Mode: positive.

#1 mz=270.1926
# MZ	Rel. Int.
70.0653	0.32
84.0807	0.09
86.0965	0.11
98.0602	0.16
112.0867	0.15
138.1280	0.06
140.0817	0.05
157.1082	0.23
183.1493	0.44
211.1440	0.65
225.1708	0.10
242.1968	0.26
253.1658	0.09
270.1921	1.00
Tentatively cyclo(L-Leu-Arg), CC(C)CC1NC(=O)C(CCCNC(=N)N)NC1=O or a related isomer (C12H23N5O2, [M+H]+). Likely class: Carboxylic acids and derivatives. (p = 0.54). Eluted at 0.7 min.
Possible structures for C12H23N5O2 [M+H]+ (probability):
cyclo(L-Leu-Arg), CC(C)CC1NC(=O)C(CCCNC(=N)N)NC1=O, p=54%
CCC(C)C1NC(=O)C(CCCNC(=N)N)NC1=O (in silico), p=5%
not listed, p=41%
Fragment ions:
70.0653 = C4H8N+
84.0807 = C5H10N+
86.0965 = C5H12N+
98.0602 = C5H8NO+
112.0867 = C5H10N3+
138.1280 = C9H16N+
140.0817 = C6H10N3O+
157.1082 = C6H13N4O+
183.1493 = C10H19N2O+ (C2H5N3O lost)
211.1440 = C11H19N2O2+ (CH5N3 lost)
225.1708 = C11H21N4O+ (CH3NO lost)
242.1968 = C11H24N5O+ (CO lost)
253.1658 = C12H21N4O2+ (NH3 lost)
270.1921 = C12H24N5O2+ precursor

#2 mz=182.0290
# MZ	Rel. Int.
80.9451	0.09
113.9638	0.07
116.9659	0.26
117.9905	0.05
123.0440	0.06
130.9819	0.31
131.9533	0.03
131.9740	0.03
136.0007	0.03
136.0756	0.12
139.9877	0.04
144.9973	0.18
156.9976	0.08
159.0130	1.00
No confident formula. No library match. Eluted at 0.6 min.

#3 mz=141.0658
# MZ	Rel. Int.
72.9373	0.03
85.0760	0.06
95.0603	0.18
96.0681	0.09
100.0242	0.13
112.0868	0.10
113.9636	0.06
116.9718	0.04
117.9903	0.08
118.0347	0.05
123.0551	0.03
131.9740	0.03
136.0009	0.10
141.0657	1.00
Ion C6H9N2O2+, likely [M+H]+ of C6H8N2O2; structure open. Eluted at 0.6 min.

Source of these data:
The study covers: Homo sapiens, Solanum lycopersicum
MS platform: Q Exactive
Study design: Benchmark dataset of mixtures of four extracts (human serum reference material, two human fecal samples, tomato seedling) combined at defined ratios. Runs were acquired on a Q Exactive under three chromatographic conditions to test ordination methods on gradients of sample proportions.
Preparation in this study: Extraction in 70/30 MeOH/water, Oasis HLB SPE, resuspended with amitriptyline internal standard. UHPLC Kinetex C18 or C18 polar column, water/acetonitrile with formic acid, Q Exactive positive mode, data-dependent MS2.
Run details: group: mixture percent fecal 1_fecal 2_tomato_serum: 0_75_0_25; material: mixture of extracts; method: C18-polar chromatography, positive mode, Q Exactive; extract: 70/30 methanol/water, SPE
Dataset: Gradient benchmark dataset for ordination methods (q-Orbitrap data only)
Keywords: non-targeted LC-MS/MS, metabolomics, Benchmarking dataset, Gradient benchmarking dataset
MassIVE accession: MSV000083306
